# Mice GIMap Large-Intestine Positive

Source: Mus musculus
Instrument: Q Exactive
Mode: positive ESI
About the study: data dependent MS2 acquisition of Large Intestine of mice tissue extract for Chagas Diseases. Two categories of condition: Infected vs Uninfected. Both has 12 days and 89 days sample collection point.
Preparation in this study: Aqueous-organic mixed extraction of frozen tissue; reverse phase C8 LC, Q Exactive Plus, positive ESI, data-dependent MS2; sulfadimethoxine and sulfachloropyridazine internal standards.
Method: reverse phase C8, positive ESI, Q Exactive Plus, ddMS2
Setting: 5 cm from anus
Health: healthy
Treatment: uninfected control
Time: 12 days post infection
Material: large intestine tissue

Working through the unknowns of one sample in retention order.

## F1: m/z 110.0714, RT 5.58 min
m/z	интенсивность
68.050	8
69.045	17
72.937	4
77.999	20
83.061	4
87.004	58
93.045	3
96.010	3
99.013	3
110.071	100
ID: Ion C5H8N3+, likely [M+H]+ of C5H7N3; structure open.

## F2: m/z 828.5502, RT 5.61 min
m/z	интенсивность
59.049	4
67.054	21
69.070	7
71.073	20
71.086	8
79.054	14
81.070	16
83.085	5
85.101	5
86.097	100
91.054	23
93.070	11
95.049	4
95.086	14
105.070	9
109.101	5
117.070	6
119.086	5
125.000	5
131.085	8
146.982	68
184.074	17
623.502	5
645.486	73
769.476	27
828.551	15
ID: Ion C46H80NNaO8P+, likely [M+Na]+ of C46H80NO8P; structure open. Likely class: Glycerophospholipids.
Peaks: 828.551: C46H80NNaO8P+ precursor; 769.476: C43H71NaO8P+; 146.982: C2H5NaO4P+; 131.085: C10H11+; 119.086: C9H11+; 117.070: C9H9+; 109.101: C8H13+; 105.070: C8H9+; 95.086: C7H11+; 95.049: C6H7O+; 93.070: C7H9+; 91.054: C7H7+; 86.097: C5H12N+; 85.101: C6H13+; 83.085: C6H11+; 81.070: C6H9+; 79.054: C6H7+; 71.086: C5H11+; 69.070: C5H9+; 67.054: C5H7+; 59.049: C3H7O+

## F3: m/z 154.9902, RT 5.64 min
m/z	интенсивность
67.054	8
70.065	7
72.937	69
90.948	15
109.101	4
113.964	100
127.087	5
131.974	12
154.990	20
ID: Reads as inorganic or metal-containing ion.

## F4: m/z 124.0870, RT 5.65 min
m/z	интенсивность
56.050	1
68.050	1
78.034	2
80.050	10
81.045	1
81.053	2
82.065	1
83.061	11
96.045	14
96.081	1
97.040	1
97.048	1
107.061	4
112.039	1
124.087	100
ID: Composition C6H10N3+; not identified further. Possibly formed in the source.
Peaks: 124.087: C6H10N3+ precursor; 107.061: C6H7N2+; 83.061: C4H7N2+; 82.065: C5H8N+; 81.045: C4H5N2+; 80.050: C5H6N+; 78.034: C5H4N+; 68.050: C4H6N+; 56.050: C3H6N+

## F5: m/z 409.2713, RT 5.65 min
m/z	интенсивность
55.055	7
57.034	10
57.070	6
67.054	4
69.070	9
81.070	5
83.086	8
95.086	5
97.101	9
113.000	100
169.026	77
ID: Ion C20H42O6P+, likely [M+H]+ of C20H41O6P; structure open.
Chance of each structure for C20H41O6P [M+H]+: CCCCCCCCCCCCCCCC1OCC(COP(=O)(O)OC)O1 (in silico) 0.19; something else 0.81
Peaks: 169.026: C4H10O5P+; 113.000: CH6O4P+; 97.101: C7H13+; 95.086: C7H11+; 83.086: C6H11+; 81.070: C6H9+; 69.070: C5H9+; 67.054: C5H7+; 57.070: C4H9+; 57.034: C3H5O+; 55.055: C4H7+

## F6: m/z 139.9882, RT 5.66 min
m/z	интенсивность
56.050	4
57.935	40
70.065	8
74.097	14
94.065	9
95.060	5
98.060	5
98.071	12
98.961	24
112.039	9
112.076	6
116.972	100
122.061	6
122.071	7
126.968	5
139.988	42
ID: Reads as inorganic or metal-containing ion. This scan alone may not settle the call.

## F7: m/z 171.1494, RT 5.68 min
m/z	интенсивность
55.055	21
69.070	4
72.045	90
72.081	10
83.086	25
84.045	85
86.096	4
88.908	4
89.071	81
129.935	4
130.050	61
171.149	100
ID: Ion C9H19N2O+, likely [M+H]+ of C9H18N2O; structure open.
Peaks: 171.149: C9H19N2O+ precursor; 89.071: C3H9N2O+; 86.096: C5H12N+; 84.045: C4H6NO+; 83.086: C6H11+; 72.081: C4H10N+; 72.045: C3H6NO+; 69.070: C5H9+; 55.055: C4H7+

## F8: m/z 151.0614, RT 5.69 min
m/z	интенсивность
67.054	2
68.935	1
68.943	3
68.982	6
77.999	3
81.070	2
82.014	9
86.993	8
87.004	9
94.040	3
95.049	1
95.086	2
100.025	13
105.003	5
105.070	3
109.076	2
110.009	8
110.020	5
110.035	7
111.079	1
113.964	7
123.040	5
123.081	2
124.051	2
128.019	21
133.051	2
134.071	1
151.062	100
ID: Composition C6H7N4O+; not identified further.

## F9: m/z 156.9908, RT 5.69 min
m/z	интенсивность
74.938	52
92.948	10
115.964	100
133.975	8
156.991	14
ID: Reads as inorganic or metal-containing ion.

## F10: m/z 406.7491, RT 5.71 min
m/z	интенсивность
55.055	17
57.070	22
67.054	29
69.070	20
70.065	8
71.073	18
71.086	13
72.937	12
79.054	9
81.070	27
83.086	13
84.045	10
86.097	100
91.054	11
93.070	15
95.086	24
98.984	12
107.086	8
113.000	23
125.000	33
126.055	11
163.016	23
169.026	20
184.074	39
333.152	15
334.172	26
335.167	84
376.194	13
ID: Small ions: 126.055 C6H8NO2+, 107.086 C8H11+, 95.086 C7H11+, 93.070 C7H9+, 91.054 C7H7+, 86.097 C5H12N+, 84.045 C4H6NO+, 83.086 C6H11+, 81.070 C6H9+, 79.054 C6H7+, 71.086 C5H11+, 70.065 C4H8N+, 69.070 C5H9+, 67.054 C5H7+, 57.070 C4H9+, 55.055 C4H7+. Formula: undetermined. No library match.

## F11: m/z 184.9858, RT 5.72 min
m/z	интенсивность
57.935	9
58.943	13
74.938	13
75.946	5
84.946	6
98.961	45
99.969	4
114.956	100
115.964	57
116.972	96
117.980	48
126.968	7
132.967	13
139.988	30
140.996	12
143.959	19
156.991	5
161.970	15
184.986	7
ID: Reads as inorganic or metal-containing ion.

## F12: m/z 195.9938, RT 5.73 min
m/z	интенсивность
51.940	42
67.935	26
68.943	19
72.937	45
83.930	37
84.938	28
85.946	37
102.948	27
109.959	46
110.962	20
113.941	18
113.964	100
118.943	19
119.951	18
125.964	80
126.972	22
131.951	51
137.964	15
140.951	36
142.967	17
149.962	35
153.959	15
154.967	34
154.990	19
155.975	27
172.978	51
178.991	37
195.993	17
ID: Reads as inorganic or metal-containing ion.

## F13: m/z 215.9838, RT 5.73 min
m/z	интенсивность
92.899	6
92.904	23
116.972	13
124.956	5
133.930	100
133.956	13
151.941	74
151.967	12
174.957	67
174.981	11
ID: Reads as inorganic or metal-containing ion.

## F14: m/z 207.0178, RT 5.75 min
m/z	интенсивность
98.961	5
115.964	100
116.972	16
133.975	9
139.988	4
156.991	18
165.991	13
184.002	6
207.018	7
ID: Reads as inorganic or metal-containing ion.

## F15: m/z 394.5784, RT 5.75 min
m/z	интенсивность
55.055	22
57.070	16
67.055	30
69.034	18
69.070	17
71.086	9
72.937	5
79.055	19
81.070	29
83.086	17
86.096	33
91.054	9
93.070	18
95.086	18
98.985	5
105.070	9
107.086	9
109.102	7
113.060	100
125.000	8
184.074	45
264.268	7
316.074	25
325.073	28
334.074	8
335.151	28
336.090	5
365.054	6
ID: Small ions: 113.060 C6H9O2+, 109.102 C8H13+, 107.086 C8H11+, 105.070 C8H9+, 95.086 C7H11+, 93.070 C7H9+, 91.054 C7H7+, 86.096 C5H12N+, 83.086 C6H11+, 81.070 C6H9+, 79.055 C6H7+, 71.086 C5H11+, 69.070 C5H9+, 69.034 C4H5O+, 67.055 C5H7+, 57.070 C4H9+, 55.055 C4H7+. Formula: undetermined. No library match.
